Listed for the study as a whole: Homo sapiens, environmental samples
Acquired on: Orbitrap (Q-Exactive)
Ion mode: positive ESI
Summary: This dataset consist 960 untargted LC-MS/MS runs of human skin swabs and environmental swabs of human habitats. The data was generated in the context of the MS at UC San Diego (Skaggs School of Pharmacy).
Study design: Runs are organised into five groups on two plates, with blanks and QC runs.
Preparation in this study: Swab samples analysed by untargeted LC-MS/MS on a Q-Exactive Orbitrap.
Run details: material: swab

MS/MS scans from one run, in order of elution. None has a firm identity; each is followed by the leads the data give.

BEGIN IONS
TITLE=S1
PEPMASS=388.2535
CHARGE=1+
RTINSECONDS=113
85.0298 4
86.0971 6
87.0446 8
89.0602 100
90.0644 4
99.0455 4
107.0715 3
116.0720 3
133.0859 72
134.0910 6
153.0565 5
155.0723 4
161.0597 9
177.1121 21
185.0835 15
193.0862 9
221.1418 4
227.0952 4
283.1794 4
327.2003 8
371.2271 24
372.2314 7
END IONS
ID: [M+NH4]+ of C16H34O9, probably Octaethylene glycol, OCCOCCOCCOCCOCCOCCOCCOCCO.
Peak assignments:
  87.0446 C4H7O2+
  89.0602 C4H9O2+ (piece *CCOCCO)
  133.0859 C6H13O3+ (piece *CCOCCOCCO)
  161.0597 C10H9O2+
  177.1121 C8H17O4+ (piece *CCOCCOCCOCCO)
  193.0862 C11H13O3+
  371.2271 C16H35O9+
Candidates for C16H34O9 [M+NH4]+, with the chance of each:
  Octaethylene glycol, OCCOCCOCCOCCOCCOCCOCCOCCO (86%)
  other (14%)

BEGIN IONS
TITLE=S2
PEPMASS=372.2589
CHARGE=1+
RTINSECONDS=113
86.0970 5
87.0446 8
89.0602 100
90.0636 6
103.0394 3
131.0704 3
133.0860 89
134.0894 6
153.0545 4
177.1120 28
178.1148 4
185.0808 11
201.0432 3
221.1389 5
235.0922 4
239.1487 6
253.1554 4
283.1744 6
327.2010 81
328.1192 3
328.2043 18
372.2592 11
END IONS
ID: Likely formula C16H34O8 ([M+NH4]+, ion C16H38NO8+). Likely class: Organooxygen compounds.
Peak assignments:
  87.0446 C4H7O2+
  89.0602 C4H9O2+
  133.0860 C6H13O3+
  177.1120 C8H17O4+
  185.0808 C9H13O4+
  239.1487 C10H23O6+
  283.1744 C12H27O7+
  327.2010 C14H31O8+
  372.2592 C16H38NO8+ (precursor)
Candidates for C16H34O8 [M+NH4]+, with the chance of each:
  CCOCCOCCOCCOCCOCCOCCOCCO (30%)
  CCC(O)COCCOCCOCCOCCOCCOCCO (5%)
  other (65%)

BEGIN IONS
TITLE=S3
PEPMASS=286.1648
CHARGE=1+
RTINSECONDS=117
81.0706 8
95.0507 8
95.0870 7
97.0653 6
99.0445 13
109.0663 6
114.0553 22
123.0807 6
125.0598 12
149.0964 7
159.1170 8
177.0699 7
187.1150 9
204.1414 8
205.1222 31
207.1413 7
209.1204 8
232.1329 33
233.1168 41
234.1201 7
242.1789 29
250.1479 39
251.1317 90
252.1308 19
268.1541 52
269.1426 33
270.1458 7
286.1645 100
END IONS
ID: Ion formula C14H24NO5+; adduct and structure open.

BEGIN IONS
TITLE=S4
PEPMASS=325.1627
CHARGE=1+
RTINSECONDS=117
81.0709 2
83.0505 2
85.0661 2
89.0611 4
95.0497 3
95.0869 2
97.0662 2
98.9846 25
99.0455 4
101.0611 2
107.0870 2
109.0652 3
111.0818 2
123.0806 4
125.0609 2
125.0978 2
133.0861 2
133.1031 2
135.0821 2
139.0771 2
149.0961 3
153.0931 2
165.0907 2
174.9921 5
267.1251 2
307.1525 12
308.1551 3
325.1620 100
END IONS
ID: Ion formula C15H26NaO6+; adduct and structure open. This scan alone may not settle the call.
Peak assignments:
  81.0709 C6H9+
  95.0497 C6H7O+
  109.0652 C7H9O+
  125.0609 C7H9O2+
  133.0861 C6H13O3+
  149.0961 C10H13O+
  165.0907 C10H13O2+
  307.1525 C15H24NaO5+
  325.1620 C15H26NaO6+ (precursor)

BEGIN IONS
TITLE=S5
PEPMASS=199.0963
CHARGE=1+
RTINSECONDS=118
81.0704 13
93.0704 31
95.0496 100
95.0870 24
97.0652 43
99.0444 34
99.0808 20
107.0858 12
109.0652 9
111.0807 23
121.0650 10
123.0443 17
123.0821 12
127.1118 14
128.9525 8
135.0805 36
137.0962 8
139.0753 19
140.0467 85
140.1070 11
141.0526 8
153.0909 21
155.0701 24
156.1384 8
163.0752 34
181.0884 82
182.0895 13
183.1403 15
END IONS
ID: Likely formula C10H14O4 ([M+H]+, ion C10H15O4+).
Peak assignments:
  81.0704 C6H9+
  93.0704 C7H9+
  95.0496 C6H7O+
  97.0652 C6H9O+
  99.0444 C5H7O2+
  99.0808 C6H11O+
  107.0858 C8H11+
  109.0652 C7H9O+
  111.0807 C7H11O+
  121.0650 C8H9O+
  123.0443 C7H7O2+
  127.1118 C8H15O+
  137.0962 C9H13O+
  139.0753 C8H11O2+
  140.0467 C7H8O3+•
  153.0909 C9H13O2+
  155.0701 C8H11O3+
  163.0752 C10H11O2+

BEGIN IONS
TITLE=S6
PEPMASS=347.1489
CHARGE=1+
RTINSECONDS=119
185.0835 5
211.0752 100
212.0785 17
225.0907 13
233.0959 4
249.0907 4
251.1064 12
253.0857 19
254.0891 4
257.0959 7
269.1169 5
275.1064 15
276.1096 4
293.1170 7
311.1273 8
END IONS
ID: Tentatively Oc1ccc2cc1-c1cc(ccc1O)CC(O)C(O)CC(O)C(O)C2 or a related isomer (C19H22O6, [M+H]+).
Peak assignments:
  211.0752 C14H11O2+
  225.0907 C15H13O2+
  251.1064 C17H15O2+
  253.0857 C16H13O3+
  257.0959 C19H13O+
  269.1169 C17H17O3+
  275.1064 C19H15O2+
  293.1170 C19H17O3+
  311.1273 C19H19O4+
Candidates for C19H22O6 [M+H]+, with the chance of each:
  Oc1ccc2cc1-c1cc(ccc1O)CC(O)C(O)CC(O)C(O)C2 (35%)
  Oc1ccc2cc1-c1cc(ccc1O)CC(O)C(O)C(O)CC(O)C2 (11%)
  other (54%)

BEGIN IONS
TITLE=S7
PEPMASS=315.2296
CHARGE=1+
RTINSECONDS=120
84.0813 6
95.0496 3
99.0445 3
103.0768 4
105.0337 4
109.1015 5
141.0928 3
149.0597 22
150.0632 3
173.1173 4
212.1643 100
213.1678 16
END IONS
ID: By mass alone: 109.1015 C8H13+, 84.0813 C5H10N+.

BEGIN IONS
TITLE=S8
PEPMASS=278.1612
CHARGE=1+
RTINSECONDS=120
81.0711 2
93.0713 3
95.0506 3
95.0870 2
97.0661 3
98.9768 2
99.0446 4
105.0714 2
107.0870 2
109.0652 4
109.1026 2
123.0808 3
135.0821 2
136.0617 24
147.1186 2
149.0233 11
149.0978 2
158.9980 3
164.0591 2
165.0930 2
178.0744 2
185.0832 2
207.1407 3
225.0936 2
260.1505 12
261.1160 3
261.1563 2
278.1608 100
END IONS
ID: Tentative composition C12H24NO6+. Another ion of the same compound would help confirm this.

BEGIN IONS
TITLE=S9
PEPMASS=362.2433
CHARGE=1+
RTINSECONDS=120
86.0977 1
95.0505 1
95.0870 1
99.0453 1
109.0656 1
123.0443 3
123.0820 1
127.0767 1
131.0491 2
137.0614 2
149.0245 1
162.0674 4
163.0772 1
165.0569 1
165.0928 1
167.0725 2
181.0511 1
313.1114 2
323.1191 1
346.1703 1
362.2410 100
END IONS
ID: By mass alone: 123.0443 C7H7O2+, 109.0656 C7H9O+. Ranked ion formulas (unconfirmed): C20H32N3O3+ (score 0.09, explains 38%).

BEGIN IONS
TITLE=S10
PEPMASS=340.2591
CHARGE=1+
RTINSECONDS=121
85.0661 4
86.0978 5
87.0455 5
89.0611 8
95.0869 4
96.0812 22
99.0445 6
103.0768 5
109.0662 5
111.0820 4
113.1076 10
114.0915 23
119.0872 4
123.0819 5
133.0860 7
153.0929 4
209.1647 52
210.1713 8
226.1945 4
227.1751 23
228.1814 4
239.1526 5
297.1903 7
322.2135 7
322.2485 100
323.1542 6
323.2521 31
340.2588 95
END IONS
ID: [M+H]+ of C18H33N3O3, probably O=C1CCCCCNC(=O)CCCCCNC(=O)CCCCCN1.
Peak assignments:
  96.0812 C6H10N+
  99.0445 C5H7O2+
  113.1076 C6H13N2+
  114.0915 C6H12NO+
  209.1647 C12H21N2O+
  227.1751 C12H23N2O2+
  322.2485 C18H32N3O2+
  340.2588 C18H34N3O3+ (precursor)
Candidates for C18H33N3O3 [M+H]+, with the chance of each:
  O=C1CCCCCNC(=O)CCCCCNC(=O)CCCCCN1 (71%)
  other (29%)

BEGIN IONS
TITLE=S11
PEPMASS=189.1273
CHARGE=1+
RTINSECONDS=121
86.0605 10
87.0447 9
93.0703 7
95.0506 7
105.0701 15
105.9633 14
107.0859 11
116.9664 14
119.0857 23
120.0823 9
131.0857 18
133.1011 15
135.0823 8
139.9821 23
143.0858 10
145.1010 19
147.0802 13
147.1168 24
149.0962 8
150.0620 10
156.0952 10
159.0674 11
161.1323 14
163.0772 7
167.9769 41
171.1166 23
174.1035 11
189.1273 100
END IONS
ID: Mass differences fit H2O to 171.1166, CO to 161.1323, C2H2O to 147.1168, C3H6 to 147.0802. By mass alone: 171.1166 C13H15+, 161.1323 C12H17+, 147.1168 C11H15+, 145.1010 C11H13+, 143.0858 C11H11+, 133.1011 C10H13+, 131.0857 C10H11+, 119.0857 C9H11+, 107.0859 C8H11+, 105.0701 C8H9+, 93.0703 C7H9+.

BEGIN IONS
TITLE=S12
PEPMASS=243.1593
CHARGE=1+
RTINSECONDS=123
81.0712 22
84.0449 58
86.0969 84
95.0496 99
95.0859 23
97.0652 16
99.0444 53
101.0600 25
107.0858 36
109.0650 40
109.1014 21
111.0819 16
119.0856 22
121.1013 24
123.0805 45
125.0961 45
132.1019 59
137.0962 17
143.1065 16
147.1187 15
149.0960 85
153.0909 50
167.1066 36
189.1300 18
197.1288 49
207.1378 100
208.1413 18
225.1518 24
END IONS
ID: Mass differences fit 2 H2O to 207.1378. By mass alone: 121.1013 C9H13+, 109.1014 C8H13+, 109.0650 C7H9O+, 107.0858 C8H11+, 101.0600 C5H9O2+, 99.0444 C5H7O2+, 97.0652 C6H9O+, 95.0859 C7H11+, 95.0496 C6H7O+, 86.0969 C5H12N+.

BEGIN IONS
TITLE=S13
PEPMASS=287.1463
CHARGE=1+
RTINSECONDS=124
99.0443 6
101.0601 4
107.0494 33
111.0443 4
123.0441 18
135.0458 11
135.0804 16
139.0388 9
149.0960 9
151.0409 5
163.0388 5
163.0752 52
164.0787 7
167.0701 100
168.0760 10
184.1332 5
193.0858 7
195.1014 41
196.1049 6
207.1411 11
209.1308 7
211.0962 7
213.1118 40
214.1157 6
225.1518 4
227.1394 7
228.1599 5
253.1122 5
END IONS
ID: By mass alone: 107.0494 C7H7O+. Ranked ion formulas (unconfirmed): C12H24NaO6+ (score 0.08, explains 76%).

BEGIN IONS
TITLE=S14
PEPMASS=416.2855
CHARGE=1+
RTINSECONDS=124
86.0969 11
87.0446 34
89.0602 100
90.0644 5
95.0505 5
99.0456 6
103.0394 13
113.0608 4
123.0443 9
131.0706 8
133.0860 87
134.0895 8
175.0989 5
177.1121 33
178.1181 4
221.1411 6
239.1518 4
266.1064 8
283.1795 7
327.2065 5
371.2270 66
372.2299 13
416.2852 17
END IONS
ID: Likely formula C18H38O9 ([M+NH4]+, ion C18H42NO9+). Likely class: Organooxygen compounds.
Peak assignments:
  87.0446 C4H7O2+
  89.0602 C4H9O2+
  103.0394 C4H7O3+
  113.0608 C6H9O2+
  123.0443 C7H7O2+
  131.0706 C6H11O3+
  133.0860 C6H13O3+
  177.1121 C8H17O4+
  371.2270 C16H35O9+
  416.2852 C18H42NO9+ (precursor)
Candidates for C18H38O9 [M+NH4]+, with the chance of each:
  3,6,9,12,15,18,21,24-octaoxahexacosan-1-ol, CCOCCOCCOCCOCCOCCOCCOCCOCCO (41%)
  other (59%)

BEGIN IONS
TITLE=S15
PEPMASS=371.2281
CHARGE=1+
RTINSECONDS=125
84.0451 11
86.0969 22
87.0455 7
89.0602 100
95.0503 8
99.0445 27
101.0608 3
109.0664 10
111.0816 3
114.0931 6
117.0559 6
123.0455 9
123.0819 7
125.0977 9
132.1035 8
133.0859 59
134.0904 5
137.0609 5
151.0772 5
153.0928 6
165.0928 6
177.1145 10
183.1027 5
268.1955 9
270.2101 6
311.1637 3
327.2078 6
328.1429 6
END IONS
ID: By mass alone: 99.0445 C5H7O2+, 89.0602 C4H9O2+, 86.0969 C5H12N+, 84.0451 C4H6NO+.

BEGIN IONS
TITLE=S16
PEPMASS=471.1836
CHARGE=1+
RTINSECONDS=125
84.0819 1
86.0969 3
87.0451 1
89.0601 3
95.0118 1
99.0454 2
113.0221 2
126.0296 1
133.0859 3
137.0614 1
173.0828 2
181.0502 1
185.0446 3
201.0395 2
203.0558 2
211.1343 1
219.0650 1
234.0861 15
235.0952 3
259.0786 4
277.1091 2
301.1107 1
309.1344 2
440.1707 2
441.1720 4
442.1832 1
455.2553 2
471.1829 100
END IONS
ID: By mass alone: 89.0601 C4H9O2+, 86.0969 C5H12N+.

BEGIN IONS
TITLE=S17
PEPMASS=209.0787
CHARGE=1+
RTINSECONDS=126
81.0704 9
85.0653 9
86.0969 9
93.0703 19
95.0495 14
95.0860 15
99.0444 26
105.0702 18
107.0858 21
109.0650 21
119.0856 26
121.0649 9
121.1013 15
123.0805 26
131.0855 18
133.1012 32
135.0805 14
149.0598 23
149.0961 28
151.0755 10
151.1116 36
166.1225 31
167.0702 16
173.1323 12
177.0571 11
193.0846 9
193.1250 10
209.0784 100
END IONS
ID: By mass alone: 109.0650 C7H9O+, 107.0858 C8H11+, 99.0444 C5H7O2+, 95.0860 C7H11+, 95.0495 C6H7O+, 93.0703 C7H9+, 85.0653 C5H9O+, 81.0704 C6H9+.

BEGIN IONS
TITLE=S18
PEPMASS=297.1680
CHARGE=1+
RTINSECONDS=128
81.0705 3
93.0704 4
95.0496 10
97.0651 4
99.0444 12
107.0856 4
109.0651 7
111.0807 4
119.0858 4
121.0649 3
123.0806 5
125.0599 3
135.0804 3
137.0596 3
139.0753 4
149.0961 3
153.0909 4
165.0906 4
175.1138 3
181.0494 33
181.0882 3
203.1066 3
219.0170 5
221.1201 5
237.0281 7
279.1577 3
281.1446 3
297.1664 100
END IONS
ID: Tentative composition C14H26NaO5+.
Peak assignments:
  81.0705 C6H9+
  93.0704 C7H9+
  95.0496 C6H7O+
  97.0651 C6H9O+
  99.0444 C5H7O2+
  107.0856 C8H11+
  109.0651 C7H9O+
  111.0807 C7H11O+
  119.0858 C9H11+
  121.0649 C8H9O+
  125.0599 C7H9O2+
  137.0596 C8H9O2+
  139.0753 C8H11O2+
  149.0961 C10H13O+
  153.0909 C9H13O2+
  279.1577 C14H24NaO4+
  297.1664 C14H26NaO5+ (precursor)

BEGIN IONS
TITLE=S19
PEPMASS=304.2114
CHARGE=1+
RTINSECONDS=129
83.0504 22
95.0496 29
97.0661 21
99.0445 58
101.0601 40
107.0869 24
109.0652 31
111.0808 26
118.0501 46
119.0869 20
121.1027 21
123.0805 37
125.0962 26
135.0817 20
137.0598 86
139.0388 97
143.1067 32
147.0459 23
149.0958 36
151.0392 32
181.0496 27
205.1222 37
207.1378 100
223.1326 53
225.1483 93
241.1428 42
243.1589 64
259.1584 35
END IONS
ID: Tentative composition C15H30NO5+. This scan alone may not settle the call.
Peak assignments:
  95.0496 C6H7O+
  99.0445 C5H7O2+
  101.0601 C5H9O2+
  109.0652 C7H9O+
  111.0808 C7H11O+
  137.0598 C8H9O2+
  139.0388 C7H7O3+
  143.1067 C8H15O2+
  149.0958 C10H13O+
  151.0392 C8H7O3+
  205.1222 C13H17O2+
  207.1378 C13H19O2+
  223.1326 C13H19O3+
  225.1483 C13H21O3+
  241.1428 C13H21O4+
  243.1589 C13H23O4+
